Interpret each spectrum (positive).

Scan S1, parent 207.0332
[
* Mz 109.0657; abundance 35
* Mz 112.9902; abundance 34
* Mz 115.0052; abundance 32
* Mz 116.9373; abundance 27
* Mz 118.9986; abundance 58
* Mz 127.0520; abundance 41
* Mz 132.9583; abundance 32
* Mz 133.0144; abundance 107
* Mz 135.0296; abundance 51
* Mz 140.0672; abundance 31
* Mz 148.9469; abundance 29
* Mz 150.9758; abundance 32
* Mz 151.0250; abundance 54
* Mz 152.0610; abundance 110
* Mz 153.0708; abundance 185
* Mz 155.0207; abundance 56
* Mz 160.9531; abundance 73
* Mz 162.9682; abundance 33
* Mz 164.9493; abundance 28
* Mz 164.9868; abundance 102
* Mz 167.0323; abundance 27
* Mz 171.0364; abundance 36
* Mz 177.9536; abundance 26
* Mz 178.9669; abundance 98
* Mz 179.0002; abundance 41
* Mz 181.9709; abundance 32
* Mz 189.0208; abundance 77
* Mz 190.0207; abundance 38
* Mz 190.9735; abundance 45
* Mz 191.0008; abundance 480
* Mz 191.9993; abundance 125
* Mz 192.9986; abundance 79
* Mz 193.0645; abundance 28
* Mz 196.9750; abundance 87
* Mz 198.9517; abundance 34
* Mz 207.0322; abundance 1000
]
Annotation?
Mass differences fit C3H6 to 164.9868. Fragments with one fitting formula: 109.0657 C7H9O+. Elutes at 230 s.

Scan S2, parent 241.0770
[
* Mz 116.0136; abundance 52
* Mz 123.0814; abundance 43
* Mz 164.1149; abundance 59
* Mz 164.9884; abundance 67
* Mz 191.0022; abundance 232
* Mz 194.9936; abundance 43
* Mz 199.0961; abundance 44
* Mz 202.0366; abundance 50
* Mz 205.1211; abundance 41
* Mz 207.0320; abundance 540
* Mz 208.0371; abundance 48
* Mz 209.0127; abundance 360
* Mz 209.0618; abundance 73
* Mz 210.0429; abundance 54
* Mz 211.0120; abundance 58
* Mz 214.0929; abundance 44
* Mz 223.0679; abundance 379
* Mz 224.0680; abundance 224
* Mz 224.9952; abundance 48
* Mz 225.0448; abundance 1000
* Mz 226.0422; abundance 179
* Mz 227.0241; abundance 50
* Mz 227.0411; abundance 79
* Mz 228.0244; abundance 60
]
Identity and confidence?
Likely siloxane background ion. Confidence 0.95. Elutes at 232 s.

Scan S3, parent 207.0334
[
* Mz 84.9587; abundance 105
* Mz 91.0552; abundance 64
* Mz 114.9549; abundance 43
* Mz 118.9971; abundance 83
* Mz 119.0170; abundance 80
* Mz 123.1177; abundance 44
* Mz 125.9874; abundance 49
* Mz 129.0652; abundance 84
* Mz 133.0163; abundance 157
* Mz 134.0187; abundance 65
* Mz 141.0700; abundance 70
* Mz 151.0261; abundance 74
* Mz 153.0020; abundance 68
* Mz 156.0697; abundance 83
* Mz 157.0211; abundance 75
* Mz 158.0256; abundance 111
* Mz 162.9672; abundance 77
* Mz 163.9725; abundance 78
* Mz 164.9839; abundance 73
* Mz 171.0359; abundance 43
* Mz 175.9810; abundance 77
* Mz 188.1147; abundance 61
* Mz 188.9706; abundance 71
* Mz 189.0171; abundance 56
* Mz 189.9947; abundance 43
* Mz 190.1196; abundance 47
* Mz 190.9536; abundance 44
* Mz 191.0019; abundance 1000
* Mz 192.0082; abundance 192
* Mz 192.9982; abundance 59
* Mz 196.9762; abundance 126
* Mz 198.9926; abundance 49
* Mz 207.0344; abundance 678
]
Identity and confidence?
Fragments with one fitting formula: 91.0552 C7H7+. Elutes at 240 s.

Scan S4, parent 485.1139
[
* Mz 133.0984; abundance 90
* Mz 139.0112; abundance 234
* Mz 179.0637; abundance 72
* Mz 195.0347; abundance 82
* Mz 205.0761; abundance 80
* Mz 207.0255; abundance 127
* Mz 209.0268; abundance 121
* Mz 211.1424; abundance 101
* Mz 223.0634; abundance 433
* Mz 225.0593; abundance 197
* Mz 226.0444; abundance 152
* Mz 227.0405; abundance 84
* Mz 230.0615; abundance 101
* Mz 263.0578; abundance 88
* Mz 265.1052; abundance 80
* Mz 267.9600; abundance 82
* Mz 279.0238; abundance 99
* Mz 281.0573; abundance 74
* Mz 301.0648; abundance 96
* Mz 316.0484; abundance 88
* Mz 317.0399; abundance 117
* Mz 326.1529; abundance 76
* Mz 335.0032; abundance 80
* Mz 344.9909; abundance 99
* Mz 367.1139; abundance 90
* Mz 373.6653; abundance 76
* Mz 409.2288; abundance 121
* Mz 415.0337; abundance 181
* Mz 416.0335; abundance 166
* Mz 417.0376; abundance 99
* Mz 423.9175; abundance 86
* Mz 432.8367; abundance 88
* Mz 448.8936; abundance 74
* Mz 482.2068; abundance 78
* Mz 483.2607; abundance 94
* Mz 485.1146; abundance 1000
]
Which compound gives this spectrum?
Best ion formula, uncertain: C23H21F3N2NaO3S+. Another ion of the same compound would help confirm this. Confidence 0.69. Elutes at 238 s.
Peaks: 209.0268: C10H9O3S+; 225.0593: C11H13O3S+; 326.1529: C21H21NNaO+; 344.9909: C14H5F3N2NaO2S+; 415.0337: C18H11F3N2NaO3S+ (C5H10 lost); 485.1146: C23H21F3N2NaO3S+ (precursor)

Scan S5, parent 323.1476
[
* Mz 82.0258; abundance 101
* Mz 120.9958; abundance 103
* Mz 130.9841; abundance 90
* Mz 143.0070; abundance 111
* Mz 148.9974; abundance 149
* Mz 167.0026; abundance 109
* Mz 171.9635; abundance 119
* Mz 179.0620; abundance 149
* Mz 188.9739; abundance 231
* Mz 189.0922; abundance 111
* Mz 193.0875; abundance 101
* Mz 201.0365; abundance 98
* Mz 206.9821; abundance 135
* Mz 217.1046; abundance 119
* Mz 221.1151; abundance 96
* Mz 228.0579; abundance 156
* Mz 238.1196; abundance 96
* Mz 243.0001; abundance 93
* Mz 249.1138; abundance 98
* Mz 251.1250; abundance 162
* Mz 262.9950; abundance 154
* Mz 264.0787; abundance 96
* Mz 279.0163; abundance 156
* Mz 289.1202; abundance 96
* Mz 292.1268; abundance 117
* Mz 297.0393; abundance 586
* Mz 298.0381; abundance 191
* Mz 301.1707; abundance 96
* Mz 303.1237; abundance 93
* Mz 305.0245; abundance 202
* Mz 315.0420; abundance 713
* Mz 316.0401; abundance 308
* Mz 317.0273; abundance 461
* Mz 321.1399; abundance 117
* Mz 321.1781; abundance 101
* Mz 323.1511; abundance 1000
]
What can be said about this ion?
Best ion formula, uncertain: C17H23O6+. This spectrum alone may not be enough to confirm it. Much of the strong signal is not assigned to this ion. Elutes at 239 s.

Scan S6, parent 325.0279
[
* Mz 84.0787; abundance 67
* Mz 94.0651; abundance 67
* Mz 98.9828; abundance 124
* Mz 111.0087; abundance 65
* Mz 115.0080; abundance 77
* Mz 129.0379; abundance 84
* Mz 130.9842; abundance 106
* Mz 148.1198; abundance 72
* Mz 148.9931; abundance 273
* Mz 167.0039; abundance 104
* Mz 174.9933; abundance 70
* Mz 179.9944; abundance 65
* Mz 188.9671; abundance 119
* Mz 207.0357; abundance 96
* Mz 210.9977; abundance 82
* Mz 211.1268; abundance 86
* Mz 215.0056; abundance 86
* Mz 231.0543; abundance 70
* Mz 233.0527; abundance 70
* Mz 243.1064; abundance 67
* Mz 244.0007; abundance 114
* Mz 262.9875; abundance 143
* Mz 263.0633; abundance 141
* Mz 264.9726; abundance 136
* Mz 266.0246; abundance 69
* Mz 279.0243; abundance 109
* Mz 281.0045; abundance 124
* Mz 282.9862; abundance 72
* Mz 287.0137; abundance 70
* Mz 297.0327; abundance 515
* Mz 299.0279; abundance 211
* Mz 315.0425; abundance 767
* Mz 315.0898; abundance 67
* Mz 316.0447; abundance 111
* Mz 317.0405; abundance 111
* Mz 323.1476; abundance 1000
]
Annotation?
Likely siloxane background ion. A better scan would help confirm this. Confidence 0.93. Elutes at 236 s.

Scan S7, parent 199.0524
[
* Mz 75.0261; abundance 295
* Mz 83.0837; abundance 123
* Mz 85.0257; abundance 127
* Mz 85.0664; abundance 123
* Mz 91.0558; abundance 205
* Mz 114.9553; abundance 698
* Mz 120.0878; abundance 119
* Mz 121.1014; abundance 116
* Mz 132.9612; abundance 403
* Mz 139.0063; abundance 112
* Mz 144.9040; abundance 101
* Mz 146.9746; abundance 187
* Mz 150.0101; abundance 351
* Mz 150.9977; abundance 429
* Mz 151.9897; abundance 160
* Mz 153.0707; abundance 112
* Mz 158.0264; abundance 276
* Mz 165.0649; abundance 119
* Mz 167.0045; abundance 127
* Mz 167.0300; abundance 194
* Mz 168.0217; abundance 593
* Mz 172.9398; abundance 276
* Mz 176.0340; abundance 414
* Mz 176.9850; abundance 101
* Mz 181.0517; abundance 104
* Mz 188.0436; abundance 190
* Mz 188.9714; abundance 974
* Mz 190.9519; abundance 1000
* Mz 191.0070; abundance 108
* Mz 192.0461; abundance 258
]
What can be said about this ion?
Mass differences fit H2S to 165.0649. Elutes at 235 s.

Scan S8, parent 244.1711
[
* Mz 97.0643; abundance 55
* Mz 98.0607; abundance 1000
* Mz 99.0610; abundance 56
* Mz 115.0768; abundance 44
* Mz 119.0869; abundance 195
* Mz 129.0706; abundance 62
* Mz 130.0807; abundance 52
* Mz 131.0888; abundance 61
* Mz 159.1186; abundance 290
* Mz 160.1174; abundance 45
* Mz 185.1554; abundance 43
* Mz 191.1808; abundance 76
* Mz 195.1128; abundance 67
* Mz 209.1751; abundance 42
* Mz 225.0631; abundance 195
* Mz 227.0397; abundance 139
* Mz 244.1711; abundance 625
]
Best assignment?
C16H22NO+; most likely C16H21NO as [M+H]+. No structure assigned. A better scan would help confirm this. Confidence 0.77. Elutes at 239 s.
Peaks: 97.0643: C6H9O+; 98.0607: C5H8NO+; 129.0706: C10H9+; 244.1711: C16H22NO+ (precursor)

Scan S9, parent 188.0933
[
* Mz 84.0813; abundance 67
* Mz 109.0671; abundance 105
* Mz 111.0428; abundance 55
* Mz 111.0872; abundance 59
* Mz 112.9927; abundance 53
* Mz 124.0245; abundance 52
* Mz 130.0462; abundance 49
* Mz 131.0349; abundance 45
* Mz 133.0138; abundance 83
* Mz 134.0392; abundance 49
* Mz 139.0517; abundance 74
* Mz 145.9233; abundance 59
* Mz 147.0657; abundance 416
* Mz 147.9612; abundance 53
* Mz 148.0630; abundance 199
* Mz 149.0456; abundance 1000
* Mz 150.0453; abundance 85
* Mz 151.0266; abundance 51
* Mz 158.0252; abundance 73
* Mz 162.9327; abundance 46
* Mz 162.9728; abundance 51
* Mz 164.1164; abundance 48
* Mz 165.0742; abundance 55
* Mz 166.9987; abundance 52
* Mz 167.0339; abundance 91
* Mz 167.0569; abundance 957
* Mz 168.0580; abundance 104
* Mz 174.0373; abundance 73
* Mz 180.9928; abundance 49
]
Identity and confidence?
Likely siloxane background ion. Confidence 0.95. Elutes at 232 s.

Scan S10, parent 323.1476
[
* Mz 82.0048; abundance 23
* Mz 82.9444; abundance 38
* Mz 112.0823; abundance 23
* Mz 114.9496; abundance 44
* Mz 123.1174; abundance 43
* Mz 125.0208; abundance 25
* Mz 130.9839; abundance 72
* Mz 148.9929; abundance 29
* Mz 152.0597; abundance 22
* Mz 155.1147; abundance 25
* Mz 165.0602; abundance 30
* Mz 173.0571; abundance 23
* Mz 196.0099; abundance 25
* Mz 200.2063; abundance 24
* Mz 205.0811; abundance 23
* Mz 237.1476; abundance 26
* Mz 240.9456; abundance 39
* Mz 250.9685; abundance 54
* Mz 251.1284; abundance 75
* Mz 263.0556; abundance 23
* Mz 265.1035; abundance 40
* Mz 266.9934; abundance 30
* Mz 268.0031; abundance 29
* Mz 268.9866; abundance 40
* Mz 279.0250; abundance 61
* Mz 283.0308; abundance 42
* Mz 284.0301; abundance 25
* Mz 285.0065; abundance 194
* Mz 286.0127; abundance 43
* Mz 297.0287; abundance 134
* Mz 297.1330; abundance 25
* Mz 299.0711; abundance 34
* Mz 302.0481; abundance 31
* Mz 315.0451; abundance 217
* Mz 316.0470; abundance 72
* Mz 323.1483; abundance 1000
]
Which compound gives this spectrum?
Mass differences fit C3H2O3 to 237.1476. Fragments with one fitting formula: 123.1174 C9H15+. Elutes at 241 s.

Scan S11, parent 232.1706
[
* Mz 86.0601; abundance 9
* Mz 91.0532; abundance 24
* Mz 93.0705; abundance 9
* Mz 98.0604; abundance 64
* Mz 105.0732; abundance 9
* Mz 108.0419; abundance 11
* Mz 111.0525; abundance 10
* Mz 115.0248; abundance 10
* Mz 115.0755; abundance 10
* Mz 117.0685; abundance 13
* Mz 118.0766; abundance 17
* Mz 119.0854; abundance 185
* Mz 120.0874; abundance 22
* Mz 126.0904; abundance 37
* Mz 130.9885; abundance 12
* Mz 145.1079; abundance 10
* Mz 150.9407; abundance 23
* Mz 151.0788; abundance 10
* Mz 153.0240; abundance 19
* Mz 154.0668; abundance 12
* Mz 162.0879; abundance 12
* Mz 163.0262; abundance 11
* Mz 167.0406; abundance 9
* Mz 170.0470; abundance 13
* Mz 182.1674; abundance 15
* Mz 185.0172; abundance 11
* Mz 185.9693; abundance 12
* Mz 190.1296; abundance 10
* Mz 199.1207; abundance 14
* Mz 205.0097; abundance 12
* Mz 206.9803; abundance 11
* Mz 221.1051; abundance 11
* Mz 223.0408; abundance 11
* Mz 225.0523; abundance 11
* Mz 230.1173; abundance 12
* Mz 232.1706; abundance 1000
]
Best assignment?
Best ion formula, uncertain: C15H22NO+. Confidence 0.87. Elutes at 232 s.
Peaks: 86.0601: C4H8NO+; 93.0705: C7H9+; 98.0604: C5H8NO+; 119.0854: C9H11+; 232.1706: C15H22NO+ (precursor)

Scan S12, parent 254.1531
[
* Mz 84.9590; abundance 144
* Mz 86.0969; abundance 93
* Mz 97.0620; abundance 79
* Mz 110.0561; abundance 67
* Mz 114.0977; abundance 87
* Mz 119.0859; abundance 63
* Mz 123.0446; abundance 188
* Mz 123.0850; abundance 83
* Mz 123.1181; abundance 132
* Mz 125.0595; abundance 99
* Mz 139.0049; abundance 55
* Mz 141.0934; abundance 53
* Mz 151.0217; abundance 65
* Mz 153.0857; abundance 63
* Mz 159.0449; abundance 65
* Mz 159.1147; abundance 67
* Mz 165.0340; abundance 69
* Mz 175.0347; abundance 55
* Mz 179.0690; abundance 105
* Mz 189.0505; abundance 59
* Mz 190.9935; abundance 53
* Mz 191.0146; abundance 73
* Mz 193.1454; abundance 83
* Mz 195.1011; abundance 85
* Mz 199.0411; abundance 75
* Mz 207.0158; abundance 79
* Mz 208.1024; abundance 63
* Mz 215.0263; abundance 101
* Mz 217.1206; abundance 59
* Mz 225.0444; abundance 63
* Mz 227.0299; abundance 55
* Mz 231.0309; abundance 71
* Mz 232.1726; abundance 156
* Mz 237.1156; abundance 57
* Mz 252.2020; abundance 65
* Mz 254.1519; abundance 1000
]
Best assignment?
Ion formula C15H21NNaO+; adduct and structure open. Another ion of the same compound would help confirm this. Elutes at 231 s.

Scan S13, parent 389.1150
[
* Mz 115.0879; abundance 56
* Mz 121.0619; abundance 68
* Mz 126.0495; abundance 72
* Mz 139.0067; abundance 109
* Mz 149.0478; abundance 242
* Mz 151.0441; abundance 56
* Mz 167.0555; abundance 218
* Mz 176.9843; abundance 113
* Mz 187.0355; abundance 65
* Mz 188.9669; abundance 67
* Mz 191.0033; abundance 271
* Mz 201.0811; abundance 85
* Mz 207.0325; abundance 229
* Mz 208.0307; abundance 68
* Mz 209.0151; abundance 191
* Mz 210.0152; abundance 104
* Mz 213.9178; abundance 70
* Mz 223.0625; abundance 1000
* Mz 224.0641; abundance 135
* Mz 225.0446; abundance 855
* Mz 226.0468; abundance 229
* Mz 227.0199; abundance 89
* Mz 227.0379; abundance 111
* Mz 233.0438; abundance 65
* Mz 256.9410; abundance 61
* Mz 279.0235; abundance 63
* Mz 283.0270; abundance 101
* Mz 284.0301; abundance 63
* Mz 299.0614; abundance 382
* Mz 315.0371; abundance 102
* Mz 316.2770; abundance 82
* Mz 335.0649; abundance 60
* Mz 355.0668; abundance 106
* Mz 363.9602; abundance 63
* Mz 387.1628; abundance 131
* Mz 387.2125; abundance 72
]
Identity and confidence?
Best ion formula, uncertain: C17H22N2NaO5S+. Confidence 0.59. Elutes at 241 s.
Peaks: 139.0067: C3H7O4S+; 149.0478: C8H7NO2+•; 176.9843: C3H6NaO5S+; 187.0355: C6H7N2O5+; 191.0033: C9H5NO2S+•; 207.0325: C7H11O5S+; 209.0151: C10H6N2NaS+; 223.0625: C8H15O5S+; 227.0379: C10H11O4S+

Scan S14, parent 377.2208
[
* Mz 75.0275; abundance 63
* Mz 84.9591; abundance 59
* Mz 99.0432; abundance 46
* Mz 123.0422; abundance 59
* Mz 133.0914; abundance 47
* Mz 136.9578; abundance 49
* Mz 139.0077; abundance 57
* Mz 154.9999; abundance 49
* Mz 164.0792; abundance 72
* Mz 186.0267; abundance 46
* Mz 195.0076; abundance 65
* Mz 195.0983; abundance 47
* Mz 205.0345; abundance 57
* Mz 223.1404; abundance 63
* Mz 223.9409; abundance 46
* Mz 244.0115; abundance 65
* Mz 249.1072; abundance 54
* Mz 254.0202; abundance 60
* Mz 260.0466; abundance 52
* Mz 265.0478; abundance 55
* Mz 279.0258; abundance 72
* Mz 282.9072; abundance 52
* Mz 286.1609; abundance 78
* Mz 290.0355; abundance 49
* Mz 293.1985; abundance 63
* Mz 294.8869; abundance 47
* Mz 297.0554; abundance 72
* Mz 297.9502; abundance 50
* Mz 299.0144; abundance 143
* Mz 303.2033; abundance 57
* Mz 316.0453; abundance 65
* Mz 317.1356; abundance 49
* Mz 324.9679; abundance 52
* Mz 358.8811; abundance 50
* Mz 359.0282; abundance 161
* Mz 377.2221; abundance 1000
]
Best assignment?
Best ion formula, uncertain: C22H30N2NaO2+. Another ion of the same compound would help confirm this. Elutes at 239 s.

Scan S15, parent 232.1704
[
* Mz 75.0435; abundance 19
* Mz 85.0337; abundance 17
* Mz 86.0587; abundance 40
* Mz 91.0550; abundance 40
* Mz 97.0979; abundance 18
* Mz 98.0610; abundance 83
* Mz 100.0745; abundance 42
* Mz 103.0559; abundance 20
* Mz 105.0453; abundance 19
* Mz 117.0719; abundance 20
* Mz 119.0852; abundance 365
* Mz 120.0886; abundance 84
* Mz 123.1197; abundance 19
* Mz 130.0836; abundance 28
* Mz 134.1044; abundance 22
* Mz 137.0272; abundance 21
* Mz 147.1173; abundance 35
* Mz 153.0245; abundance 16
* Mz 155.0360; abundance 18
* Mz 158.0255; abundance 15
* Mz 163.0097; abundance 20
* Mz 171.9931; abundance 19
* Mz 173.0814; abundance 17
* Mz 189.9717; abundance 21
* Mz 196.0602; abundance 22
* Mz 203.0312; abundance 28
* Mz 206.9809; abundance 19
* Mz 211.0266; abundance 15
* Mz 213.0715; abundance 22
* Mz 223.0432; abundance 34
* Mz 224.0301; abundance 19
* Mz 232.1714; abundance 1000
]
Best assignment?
C15H22NO+; most likely C15H21NO as [M+H]+. No structure assigned. Confidence 0.79. Elutes at 231 s.
Peaks: 91.0550: C7H7+; 98.0610: C5H8NO+; 119.0852: C9H11+; 147.1173: C11H15+ (C4H7NO lost); 232.1714: C15H22NO+ (precursor)

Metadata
Source: Paraeggerthella hongkongensis
Instrument: maXis
Preparation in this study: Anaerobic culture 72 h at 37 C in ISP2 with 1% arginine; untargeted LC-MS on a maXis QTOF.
Setting: anaerobic, 37 C
Strain: RC22A
Time: 72 h
Medium: ISP2 with 1% arginine
Method: maXis
Data set: UCSF E lenta cultures of 30 isolates
